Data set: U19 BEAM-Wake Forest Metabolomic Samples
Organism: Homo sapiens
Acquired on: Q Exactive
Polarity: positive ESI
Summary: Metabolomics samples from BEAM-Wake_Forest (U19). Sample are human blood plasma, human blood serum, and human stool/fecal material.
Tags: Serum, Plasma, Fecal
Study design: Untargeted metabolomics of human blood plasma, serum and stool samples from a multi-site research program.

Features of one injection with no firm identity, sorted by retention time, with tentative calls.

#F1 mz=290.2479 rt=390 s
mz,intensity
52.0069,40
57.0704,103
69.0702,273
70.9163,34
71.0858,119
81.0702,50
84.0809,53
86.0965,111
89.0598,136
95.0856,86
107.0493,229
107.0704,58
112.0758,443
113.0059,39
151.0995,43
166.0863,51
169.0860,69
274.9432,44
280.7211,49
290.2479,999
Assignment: Tentative composition C19H32NO+.
Annotated peaks: m/z 57.0704 C4H9+; m/z 69.0702 C5H9+; m/z 71.0858 C5H11+; m/z 81.0702 C6H9+; m/z 84.0809 C5H10N+; m/z 86.0965 C5H12N+; m/z 95.0856 C7H11+ (loss of C12H21NO); m/z 107.0493 C7H7O+ (loss of C12H25N); m/z 112.0758 C6H10NO+ (loss of C13H22); m/z 290.2479 C19H32NO+ precursor

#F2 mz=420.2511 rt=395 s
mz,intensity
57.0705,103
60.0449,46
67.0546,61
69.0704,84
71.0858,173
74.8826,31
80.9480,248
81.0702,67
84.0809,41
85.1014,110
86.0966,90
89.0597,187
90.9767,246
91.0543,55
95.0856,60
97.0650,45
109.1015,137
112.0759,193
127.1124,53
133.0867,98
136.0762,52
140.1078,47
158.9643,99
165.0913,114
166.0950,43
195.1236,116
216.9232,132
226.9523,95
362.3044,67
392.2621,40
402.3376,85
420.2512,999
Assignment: C25H35NNaO3+; most likely C25H35NO3 as [M+Na]+. No structure assigned. Class: Benzodioxoles. This ion alone may not settle the call.
Annotated peaks: m/z 57.0705 C4H9+; m/z 60.0449 C2H6NO+; m/z 67.0546 C5H7+; m/z 69.0704 C5H9+; m/z 71.0858 C5H11+; m/z 81.0702 C6H9+; m/z 84.0809 C5H10N+; m/z 85.1014 C6H13+; m/z 86.0966 C5H12N+; m/z 91.0543 C7H7+; m/z 95.0856 C7H11+; m/z 97.0650 C6H9O+; m/z 109.1015 C8H13+; m/z 112.0759 C6H10NO+; m/z 127.1124 C8H15O+; m/z 136.0762 C8H10NO+; m/z 140.1078 C8H14NO+; m/z 165.0913 C10H13O2+; m/z 420.2512 C25H35NNaO3+ precursor

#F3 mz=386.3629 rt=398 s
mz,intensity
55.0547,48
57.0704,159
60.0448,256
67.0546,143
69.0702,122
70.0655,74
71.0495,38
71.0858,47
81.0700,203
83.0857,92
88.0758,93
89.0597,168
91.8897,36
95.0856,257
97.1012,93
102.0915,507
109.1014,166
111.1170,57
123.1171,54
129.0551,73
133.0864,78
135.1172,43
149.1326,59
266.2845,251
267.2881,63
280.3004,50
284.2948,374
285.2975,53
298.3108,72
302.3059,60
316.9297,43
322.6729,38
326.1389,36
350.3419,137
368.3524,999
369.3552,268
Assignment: Probably Cer 23:0;O2, C23H47NO3, as [M+H]+.
Annotated peaks: m/z 55.0547 C4H7+; m/z 57.0704 C4H9+; m/z 60.0448 C2H6NO+; m/z 67.0546 C5H7+; m/z 69.0702 C5H9+; m/z 70.0655 C4H8N+; m/z 71.0858 C5H11+; m/z 81.0700 C6H9+; m/z 83.0857 C6H11+; m/z 88.0758 C4H10NO+; m/z 95.0856 C7H11+; m/z 97.1012 C7H13+; m/z 102.0915 C5H12NO+; m/z 109.1014 C8H13+; m/z 111.1170 C8H15+; m/z 123.1171 C9H15+; m/z 129.0551 C6H9O3+; m/z 135.1172 C10H15+; m/z 149.1326 C11H17+; m/z 266.2845 C18H36N+ (loss of C5H12O3); m/z 280.3004 C19H38N+ (loss of C4H10O3); m/z 284.2948 C18H38NO+ (loss of C5H10O2); m/z 298.3108 C19H40NO+ (loss of C4H8O2); m/z 302.3059 C18H40NO2+ (loss of C5H8O); m/z 350.3419 C23H44NO+ (loss of 2 H2O); m/z 368.3524 C23H46NO2+ (loss of H2O)

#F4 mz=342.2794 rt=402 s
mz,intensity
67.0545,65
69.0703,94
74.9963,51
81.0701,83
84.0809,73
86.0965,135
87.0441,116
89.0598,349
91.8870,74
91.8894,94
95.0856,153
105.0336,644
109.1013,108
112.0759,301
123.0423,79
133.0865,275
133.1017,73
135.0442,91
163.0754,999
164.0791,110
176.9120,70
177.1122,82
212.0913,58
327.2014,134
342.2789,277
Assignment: Tentative composition C23H36NO+. This ion alone may not settle the call. Much of the strong signal is not assigned to this ion.

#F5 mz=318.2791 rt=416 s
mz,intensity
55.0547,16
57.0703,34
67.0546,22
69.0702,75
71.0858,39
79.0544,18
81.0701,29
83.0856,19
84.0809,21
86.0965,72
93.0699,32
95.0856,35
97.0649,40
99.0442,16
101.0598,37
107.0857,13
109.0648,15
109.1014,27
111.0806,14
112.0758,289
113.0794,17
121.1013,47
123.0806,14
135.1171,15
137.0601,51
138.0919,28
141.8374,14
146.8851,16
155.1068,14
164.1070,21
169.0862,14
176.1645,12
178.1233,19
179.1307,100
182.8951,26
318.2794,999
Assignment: Tentative composition C21H36NO+.
Annotated peaks: m/z 55.0547 C4H7+; m/z 57.0703 C4H9+; m/z 67.0546 C5H7+; m/z 69.0702 C5H9+; m/z 71.0858 C5H11+; m/z 79.0544 C6H7+; m/z 81.0701 C6H9+; m/z 83.0856 C6H11+; m/z 84.0809 C5H10N+; m/z 86.0965 C5H12N+; m/z 93.0699 C7H9+; m/z 95.0856 C7H11+; m/z 97.0649 C6H9O+; m/z 107.0857 C8H11+; m/z 109.0648 C7H9O+; m/z 109.1014 C8H13+; m/z 111.0806 C7H11O+; m/z 112.0758 C6H10NO+; m/z 121.1013 C9H13+ (loss of C12H23NO); m/z 123.0806 C8H11O+ (loss of C13H25N); m/z 135.1171 C10H15+ (loss of C11H21NO); m/z 138.0919 C8H12NO+ (loss of C13H24); m/z 164.1070 C10H14NO+ (loss of C11H22); m/z 178.1233 C11H16NO+ (loss of C10H20); m/z 179.1307 C11H17NO+•; m/z 318.2794 C21H36NO+ precursor

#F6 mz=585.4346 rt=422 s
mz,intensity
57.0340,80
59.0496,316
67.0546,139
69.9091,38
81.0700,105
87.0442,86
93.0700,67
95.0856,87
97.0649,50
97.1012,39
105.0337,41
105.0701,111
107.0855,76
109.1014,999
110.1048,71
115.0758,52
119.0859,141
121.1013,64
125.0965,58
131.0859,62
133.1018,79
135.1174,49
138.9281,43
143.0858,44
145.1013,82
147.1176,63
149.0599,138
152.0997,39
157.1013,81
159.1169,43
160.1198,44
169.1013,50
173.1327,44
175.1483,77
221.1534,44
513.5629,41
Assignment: By mass alone: 157.1013 C12H13+, 145.1013 C11H13+, 133.1018 C10H13+, 131.0859 C10H11+, 125.0965 C8H13O+, 121.1013 C9H13+, 119.0859 C9H11+, 115.0758 C6H11O2+, 109.1014 C8H13+, 107.0855 C8H11+, 105.0701 C8H9+, 95.0856 C7H11+, 93.0700 C7H9+, 87.0442 C4H7O2+, 81.0700 C6H9+, 67.0546 C5H7+, 59.0496 C3H7O+, 57.0340 C3H5O+. Candidate ion formulas, none certain: C33H61O8+, score 0.28.

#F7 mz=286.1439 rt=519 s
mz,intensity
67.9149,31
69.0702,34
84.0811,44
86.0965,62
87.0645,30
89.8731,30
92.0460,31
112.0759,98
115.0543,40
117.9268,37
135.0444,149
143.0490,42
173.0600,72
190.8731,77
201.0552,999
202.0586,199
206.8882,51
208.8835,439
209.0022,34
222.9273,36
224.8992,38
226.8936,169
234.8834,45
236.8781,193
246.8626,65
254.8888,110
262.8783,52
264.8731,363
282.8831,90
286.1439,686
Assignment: The ion is C17H20NO3+.
